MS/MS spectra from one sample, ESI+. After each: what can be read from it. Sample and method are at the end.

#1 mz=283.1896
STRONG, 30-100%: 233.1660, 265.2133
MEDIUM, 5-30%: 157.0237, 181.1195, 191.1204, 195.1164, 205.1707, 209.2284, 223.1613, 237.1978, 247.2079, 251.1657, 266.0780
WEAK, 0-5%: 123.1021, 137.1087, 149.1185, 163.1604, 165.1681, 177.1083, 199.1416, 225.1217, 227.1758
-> Ion formula probably C16H27O4+. This scan alone may not settle the call. Some main peaks are unassigned, so the spectrum may be mixed. Elutes at 621 s.

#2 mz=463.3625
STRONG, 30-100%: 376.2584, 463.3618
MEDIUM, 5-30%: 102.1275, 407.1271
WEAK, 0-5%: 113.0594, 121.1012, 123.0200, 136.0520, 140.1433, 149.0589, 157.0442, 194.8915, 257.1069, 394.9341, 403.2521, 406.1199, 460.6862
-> Candidate ion formulas, none certain: C26H47N4O3+ 0.15. By mass alone: 102.1275 C6H16N+. Elutes at 623 s.

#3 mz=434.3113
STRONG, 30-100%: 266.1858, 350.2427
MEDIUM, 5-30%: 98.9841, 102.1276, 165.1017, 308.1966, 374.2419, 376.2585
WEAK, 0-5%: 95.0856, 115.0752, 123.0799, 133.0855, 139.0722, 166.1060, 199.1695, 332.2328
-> By mass alone: 102.1276 C6H16N+. Elutes at 624 s.

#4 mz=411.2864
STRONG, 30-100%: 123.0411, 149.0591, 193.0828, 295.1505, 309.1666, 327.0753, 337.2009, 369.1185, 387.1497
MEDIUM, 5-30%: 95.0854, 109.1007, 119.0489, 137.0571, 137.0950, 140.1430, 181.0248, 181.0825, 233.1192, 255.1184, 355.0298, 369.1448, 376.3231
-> By mass alone: 140.1430 C9H18N+, 109.1007 C8H13+, 95.0854 C7H11+. Elutes at 640 s.

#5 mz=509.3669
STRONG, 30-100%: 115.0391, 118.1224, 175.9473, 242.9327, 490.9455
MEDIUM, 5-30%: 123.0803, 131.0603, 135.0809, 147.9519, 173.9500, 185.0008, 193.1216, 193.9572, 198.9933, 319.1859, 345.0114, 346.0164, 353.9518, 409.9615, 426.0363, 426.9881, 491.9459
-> By mass alone: 135.0809 C9H11O+, 131.0603 C8H7N2+, 123.0803 C8H11O+, 118.1224 C6H16NO+, 115.0391 C5H7O3+. Elutes at 641 s.

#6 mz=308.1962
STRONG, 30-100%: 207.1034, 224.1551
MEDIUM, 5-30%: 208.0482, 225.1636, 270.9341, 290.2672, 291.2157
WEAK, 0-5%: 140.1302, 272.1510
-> Ion formula probably C16H26N3O3+. This scan alone may not settle the call. Some main peaks are unassigned, so the spectrum may be mixed. Elutes at 653 s.

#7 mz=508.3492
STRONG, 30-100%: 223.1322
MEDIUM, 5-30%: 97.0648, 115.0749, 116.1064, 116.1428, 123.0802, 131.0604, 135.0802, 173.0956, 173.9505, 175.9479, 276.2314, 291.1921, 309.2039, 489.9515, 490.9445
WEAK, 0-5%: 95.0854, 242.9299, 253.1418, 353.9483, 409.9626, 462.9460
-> By mass alone: 135.0802 C9H11O+, 131.0604 C8H7N2+, 123.0802 C8H11O+, 116.1428 C7H18N+, 97.0648 C6H9O+. Elutes at 658 s.

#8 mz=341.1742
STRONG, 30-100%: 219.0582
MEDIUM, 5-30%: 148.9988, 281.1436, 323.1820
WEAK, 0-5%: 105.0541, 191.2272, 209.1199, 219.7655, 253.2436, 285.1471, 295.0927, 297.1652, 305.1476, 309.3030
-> Ion formula C21H25O4+; adduct and structure open. This scan alone may not settle the call. Some main peaks are unassigned, so the spectrum may be mixed. Elutes at 670 s.

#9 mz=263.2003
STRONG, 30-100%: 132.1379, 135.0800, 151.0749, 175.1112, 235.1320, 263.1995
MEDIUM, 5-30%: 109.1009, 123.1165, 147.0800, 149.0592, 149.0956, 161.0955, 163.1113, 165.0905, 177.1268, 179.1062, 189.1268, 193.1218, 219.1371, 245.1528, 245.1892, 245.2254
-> Ion formula probably C17H27O2+. Elutes at 672 s.
Annotated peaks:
- 263.1995 precursor
- 245.1892 C17H25O+ (loss of H2O)
- 219.1371 C14H19O2+ (loss of C3H8)
- 193.1218 C12H17O2+ (loss of C5H10)
- 189.1268 C13H17O+ (loss of C4H10O)
- 179.1062 C11H15O2+ (loss of C6H12)
- 177.1268 C12H17O+ (loss of C5H10O)
- 175.1112 C12H15O+ (loss of C5H12O)
- 165.0905 C10H13O2+ (loss of C7H14)
- 163.1113 C11H15O+
- 161.0955 C11H13O+
- 151.0749 C9H11O2+
- 149.0956 C10H13O+
- 149.0592 C9H9O2+
- 147.0800 C10H11O+
- 135.0800 C9H11O+
- 123.1165 C9H15+
- 109.1009 C8H13+

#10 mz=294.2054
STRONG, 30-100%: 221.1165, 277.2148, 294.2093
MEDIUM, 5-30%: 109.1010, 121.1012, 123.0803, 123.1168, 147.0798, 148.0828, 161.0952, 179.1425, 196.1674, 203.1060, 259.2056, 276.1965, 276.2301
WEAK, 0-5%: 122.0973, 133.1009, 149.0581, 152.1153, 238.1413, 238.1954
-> Mass differences fit H2O to 276.1965. By mass alone: 133.1009 C10H13+, 123.1168 C9H15+, 123.0803 C8H11O+, 121.1012 C9H13+, 109.1010 C8H13+. Elutes at 673 s.

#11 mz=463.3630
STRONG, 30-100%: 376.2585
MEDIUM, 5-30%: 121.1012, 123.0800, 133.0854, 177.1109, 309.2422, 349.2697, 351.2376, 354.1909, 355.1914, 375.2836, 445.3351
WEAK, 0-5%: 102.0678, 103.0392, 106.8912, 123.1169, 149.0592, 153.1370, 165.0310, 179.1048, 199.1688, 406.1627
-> Candidate ion formulas, none certain: C26H47N4O3+ 0.11. By mass alone: 121.1012 C9H13+. Elutes at 684 s.

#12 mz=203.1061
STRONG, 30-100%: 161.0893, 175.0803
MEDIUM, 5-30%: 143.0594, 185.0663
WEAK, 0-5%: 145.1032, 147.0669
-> Ion formula C13H15O2+; adduct and structure open. This scan alone may not settle the call. Some main peaks are unassigned, so the spectrum may be mixed. Elutes at 688 s.

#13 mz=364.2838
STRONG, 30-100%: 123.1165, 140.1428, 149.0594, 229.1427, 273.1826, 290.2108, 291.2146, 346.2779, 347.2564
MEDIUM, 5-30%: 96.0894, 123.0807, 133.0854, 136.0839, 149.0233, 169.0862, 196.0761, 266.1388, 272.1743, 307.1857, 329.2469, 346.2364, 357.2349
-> Ion formula probably C22H38NO3+. This scan alone may not settle the call. Elutes at 690 s.

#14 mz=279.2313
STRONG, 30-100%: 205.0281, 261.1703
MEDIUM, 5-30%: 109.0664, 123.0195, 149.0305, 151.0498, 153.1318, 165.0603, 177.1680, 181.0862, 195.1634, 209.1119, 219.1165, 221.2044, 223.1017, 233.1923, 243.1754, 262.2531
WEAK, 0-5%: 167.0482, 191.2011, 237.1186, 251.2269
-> Ion formula C18H31O2+; adduct and structure open. This scan alone may not settle the call. Some main peaks are unassigned, so the spectrum may be mixed. Elutes at 705 s.

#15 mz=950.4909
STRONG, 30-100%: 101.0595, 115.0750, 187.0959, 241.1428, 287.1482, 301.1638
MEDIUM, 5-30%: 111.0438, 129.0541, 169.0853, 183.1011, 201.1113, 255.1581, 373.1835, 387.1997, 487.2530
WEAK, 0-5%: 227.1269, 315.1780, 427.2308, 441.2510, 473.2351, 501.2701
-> Ion formula probably C45H76NO20+. Elutes at 705 s.
Annotated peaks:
- 487.2530 C24H39O10+
- 473.2351 C23H37O10+
- 427.2308 C22H35O8+
- 387.1997 C19H31O8+
- 373.1835 C18H29O8+
- 315.1780 C16H27O6+
- 301.1638 C15H25O6+
- 287.1482 C14H23O6+
- 255.1581 C14H23O4+
- 241.1428 C13H21O4+
- 227.1269 C12H19O4+
- 201.1113 C10H17O4+
- 187.0959 C9H15O4+
- 183.1011 C10H15O3+
- 169.0853 C9H13O3+
- 129.0541 C6H9O3+
- 115.0750 C6H11O2+
- 111.0438 C6H7O2+
- 101.0595 C5H9O2+

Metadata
Organism: Homo sapiens
Instrument: LTQ Orbitrap Velos
Sample: time: 24 h; method: lipidomics LC-MS/MS, HSST3 column, positive mode; treatment: mock infection (control); material: primary lung fibroblasts
Study: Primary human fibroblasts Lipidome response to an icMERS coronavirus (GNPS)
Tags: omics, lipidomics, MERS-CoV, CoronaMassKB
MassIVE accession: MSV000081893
